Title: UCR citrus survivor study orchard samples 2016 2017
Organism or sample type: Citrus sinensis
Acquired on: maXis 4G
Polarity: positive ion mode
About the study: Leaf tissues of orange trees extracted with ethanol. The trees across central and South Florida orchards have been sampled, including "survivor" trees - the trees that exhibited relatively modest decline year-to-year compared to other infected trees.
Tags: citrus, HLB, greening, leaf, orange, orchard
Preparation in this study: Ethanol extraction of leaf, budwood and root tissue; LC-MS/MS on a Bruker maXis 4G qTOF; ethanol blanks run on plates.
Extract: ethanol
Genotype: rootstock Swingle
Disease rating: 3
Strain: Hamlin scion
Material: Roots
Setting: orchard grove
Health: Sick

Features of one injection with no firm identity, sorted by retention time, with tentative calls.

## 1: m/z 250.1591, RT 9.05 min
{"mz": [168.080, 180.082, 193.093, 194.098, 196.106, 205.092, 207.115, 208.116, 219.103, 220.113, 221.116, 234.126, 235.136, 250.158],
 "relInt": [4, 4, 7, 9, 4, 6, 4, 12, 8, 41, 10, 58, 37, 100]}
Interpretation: Likely formula C18H19N ([M+H]+, ion C18H20N+).
Peak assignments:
168.080: C12H10N+ loss of C6H10
180.082: C13H10N+ loss of C5H10
194.098: C14H12N+ loss of C4H8
220.113: C16H14N+ loss of C2H6
234.126: C17H16N+ loss of CH4
250.158: C18H20N+ (precursor)

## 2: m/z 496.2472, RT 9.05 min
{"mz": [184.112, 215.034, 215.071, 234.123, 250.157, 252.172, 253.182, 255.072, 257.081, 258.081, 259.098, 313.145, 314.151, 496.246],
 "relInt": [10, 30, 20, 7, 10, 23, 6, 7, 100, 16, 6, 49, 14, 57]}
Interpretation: Ion formula probably C32H34NO4+.
Peak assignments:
184.112: C13H14N+
215.034: C12H7O4+
215.071: C13H11O3+
257.081: C15H13O4+
259.098: C15H15O4+
313.145: C19H21O4+
496.246: C32H34NO4+ (precursor)

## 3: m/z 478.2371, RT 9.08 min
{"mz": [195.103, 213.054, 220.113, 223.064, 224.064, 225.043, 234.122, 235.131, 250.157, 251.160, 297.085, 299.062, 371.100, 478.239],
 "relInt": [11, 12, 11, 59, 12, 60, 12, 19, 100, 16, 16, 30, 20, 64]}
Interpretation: Likely siloxane background ion. This scan alone may not settle the call.

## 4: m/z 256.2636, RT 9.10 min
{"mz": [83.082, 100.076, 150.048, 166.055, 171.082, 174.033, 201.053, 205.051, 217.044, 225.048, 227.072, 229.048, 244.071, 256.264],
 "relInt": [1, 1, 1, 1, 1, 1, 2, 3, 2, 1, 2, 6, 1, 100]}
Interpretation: Ion formula probably C16H34NO+. This scan alone may not settle the call.

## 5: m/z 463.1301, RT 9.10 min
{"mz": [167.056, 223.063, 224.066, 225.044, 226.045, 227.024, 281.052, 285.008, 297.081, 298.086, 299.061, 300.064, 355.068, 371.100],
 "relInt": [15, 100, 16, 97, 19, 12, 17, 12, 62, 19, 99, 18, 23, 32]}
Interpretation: No confident formula. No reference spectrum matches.

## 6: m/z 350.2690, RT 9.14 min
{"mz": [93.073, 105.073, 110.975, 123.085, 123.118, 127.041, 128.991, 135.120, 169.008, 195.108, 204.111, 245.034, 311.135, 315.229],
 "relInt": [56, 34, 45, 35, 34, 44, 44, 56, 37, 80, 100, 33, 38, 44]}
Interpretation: Ion formula probably C21H36NO3+. Much of the strong signal is not assigned to this ion.

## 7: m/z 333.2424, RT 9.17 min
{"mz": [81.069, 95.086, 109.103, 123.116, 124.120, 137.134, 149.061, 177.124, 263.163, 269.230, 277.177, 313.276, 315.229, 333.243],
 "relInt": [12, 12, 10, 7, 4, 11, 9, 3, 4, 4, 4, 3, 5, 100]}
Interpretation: The ion is C21H33O3+.

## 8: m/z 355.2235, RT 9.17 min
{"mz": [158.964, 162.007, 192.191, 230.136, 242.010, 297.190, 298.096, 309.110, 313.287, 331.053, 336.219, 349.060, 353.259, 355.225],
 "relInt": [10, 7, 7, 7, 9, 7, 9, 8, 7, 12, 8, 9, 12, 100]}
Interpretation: Ion formula probably C21H32NaO3+. This ion alone may not settle the call.

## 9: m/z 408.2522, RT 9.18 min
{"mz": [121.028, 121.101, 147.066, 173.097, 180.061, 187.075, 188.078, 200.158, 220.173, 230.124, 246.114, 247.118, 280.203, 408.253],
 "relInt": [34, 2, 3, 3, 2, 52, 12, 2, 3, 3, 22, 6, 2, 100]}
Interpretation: Ion formula probably C26H34NO3+. This scan alone may not settle the call.
Peak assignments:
121.028: C7H5O2+
121.101: C9H13+
173.097: C12H13O+
187.075: C12H11O2+
246.114: C14H16NO3+
408.253: C26H34NO3+ (precursor)

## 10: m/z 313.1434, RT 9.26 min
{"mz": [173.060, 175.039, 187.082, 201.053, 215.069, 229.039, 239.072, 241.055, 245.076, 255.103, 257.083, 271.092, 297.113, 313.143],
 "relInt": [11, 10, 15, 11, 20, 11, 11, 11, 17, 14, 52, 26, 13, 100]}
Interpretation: Likely formula C19H20O4 ([M+H]+, ion C19H21O4+).

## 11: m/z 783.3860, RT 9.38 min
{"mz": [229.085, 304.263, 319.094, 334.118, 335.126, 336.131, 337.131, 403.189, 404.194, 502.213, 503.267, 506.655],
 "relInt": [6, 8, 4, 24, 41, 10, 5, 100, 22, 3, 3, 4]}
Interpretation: Ion formula probably C48H56NaO8+.
Peak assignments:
319.094: C18H16NaO4+

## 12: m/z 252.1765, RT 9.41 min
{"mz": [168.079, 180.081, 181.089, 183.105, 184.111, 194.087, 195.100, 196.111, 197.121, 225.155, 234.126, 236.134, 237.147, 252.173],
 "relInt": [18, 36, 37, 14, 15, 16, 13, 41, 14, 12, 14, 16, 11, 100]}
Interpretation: Ion formula probably C18H22N+. This scan alone may not settle the call.

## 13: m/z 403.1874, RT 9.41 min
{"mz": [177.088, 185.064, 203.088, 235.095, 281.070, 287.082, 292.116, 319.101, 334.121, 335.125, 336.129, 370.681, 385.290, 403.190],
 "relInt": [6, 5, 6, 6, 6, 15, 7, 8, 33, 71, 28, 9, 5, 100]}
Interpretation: Ion formula probably C24H28NaO4+.
Candidates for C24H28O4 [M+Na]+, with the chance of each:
Ponfolin, C=CC(C)(C)Oc1c2c(c(C(C)(C)C=C)c3oc(=O)ccc13)OC(C)(C)C=C2 0.12
something else 0.88
Peak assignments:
177.088: C9H14NaO2+
335.125: C19H20NaO4+ loss of C5H8
403.190: C24H28NaO4+ (precursor)

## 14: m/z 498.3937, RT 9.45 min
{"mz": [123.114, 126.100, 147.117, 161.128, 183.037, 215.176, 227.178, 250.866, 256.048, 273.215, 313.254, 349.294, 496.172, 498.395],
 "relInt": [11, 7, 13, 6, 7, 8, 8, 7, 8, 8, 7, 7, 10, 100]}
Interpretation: Ion formula probably C32H52NO3+. This scan alone may not settle the call.

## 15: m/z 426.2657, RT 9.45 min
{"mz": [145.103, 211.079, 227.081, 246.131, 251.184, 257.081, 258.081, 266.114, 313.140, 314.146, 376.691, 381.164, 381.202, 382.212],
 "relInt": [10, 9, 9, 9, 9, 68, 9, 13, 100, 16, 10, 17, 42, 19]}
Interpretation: Ion formula probably C26H36NO4+. This scan alone may not settle the call. Much of the strong signal is not assigned to this ion.

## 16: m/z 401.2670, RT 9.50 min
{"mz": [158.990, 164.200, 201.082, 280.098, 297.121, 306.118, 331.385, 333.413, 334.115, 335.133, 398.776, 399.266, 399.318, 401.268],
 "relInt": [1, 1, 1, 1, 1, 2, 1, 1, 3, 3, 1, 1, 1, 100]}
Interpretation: Ion formula probably C23H38NaO4+. This ion alone may not settle the call.

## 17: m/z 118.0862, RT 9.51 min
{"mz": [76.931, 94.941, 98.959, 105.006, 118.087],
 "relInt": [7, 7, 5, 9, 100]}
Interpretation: The ion is C5H12NO2+.

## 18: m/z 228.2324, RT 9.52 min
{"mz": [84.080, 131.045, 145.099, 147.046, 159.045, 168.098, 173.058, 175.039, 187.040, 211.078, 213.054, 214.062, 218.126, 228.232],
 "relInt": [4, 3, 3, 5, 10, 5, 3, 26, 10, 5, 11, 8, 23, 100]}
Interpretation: The ion is C14H30NO+. This scan alone may not settle the call.

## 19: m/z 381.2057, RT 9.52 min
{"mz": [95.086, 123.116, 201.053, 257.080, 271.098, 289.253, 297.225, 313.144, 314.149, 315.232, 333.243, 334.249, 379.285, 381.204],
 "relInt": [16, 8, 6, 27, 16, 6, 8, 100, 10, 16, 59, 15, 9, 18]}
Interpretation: Ion formula probably C24H29O4+. This scan alone may not settle the call.
Peak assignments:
95.086: C7H11+
123.116: C9H15+
201.053: C12H9O3+
257.080: C15H13O4+
271.098: C16H15O4+
313.144: C19H21O4+ loss of C5H8
381.204: C24H29O4+ (precursor)

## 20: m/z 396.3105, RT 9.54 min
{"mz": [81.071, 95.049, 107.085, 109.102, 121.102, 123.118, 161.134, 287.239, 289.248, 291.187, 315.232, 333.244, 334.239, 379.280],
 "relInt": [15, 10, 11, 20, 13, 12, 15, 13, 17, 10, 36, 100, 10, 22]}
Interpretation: Likely formula C23H38O4 ([M+NH4]+, ion C23H42NO4+).
Candidates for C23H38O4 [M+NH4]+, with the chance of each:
CCOC1CC2(CCC3(O2)C(C)C(=O)C(C)C2C(C)(C)CCCC23C)CO1 0.06
something else 0.94
Peak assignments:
81.071: C6H9+
95.049: C6H7O+
107.085: C8H11+
109.102: C8H13+
121.102: C9H13+
123.118: C9H15+
161.134: C12H17+
287.239: C20H31O+
315.232: C21H31O2+ loss of C2H11NO2
333.244: C21H33O3+ loss of C2H9NO
334.239: C20H32NO3+ loss of C3H10O

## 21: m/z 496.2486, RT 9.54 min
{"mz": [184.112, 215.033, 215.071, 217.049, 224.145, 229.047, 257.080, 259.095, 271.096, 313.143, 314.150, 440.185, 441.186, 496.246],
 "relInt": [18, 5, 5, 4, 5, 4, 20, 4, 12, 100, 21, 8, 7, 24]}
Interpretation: Ion formula probably C32H34NO4+.
Peak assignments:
184.112: C13H14N+
215.033: C12H7O4+
215.071: C13H11O3+
217.049: C12H9O4+
224.145: C16H18N+
257.080: C15H13O4+
271.096: C16H15O4+
313.143: C19H21O4+
440.185: C28H26NO4+ loss of C4H8
496.246: C32H34NO4+ (precursor)

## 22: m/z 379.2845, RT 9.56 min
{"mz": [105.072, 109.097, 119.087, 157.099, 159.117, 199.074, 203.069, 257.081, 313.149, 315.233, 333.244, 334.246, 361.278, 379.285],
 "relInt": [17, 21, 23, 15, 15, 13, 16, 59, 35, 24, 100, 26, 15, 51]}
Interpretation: Ion formula probably C23H39O4+. Much of the strong signal is not assigned to this ion.

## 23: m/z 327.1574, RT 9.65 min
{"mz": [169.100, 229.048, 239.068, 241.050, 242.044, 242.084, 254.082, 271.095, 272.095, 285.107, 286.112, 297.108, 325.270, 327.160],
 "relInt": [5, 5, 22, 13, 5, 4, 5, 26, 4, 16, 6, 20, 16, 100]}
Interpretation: The ion is C20H23O4+. This scan alone may not settle the call.

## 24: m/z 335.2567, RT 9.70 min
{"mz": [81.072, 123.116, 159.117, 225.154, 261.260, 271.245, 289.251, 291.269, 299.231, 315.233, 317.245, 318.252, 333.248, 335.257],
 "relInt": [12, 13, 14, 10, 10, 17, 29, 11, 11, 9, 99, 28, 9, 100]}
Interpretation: Ion formula probably C21H35O3+.
Peak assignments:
123.116: C9H15+
159.117: C12H15+
261.260: C19H33+ loss of C2H2O3
289.251: C20H33O+ loss of CH2O2
291.269: C20H35O+ loss of CO2
317.245: C21H33O2+ loss of H2O
335.257: C21H35O3+ (precursor)

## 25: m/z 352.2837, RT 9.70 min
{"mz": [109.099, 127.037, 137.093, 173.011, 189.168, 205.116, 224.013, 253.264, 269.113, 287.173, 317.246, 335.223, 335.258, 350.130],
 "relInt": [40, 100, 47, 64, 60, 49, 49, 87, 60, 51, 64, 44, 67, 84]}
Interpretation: Ion formula probably C21H38NO3+. Much of the strong signal is not assigned to this ion.

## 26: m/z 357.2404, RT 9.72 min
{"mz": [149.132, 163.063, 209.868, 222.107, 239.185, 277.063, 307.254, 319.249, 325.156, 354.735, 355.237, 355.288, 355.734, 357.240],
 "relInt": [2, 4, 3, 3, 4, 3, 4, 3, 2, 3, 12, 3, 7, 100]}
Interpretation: The ion is C21H34NaO3+. This ion alone may not settle the call.

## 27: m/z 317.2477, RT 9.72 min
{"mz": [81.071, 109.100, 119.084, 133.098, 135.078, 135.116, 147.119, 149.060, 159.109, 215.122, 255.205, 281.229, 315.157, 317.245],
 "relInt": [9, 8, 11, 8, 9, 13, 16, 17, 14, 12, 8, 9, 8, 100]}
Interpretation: The ion is C21H33O2+.

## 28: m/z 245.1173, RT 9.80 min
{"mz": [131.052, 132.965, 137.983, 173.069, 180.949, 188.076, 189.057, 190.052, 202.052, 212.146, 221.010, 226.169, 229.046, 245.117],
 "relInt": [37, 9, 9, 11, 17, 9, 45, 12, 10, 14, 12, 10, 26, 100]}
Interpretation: The ion is C15H17O3+. Much of the strong signal is not assigned to this ion.

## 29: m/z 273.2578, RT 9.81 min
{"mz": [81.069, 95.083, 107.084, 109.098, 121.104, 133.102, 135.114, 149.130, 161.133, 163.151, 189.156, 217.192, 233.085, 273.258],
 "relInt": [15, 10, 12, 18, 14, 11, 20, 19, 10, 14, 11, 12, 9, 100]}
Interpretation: The ion is C20H33+. Much of the strong signal is not assigned to this ion.
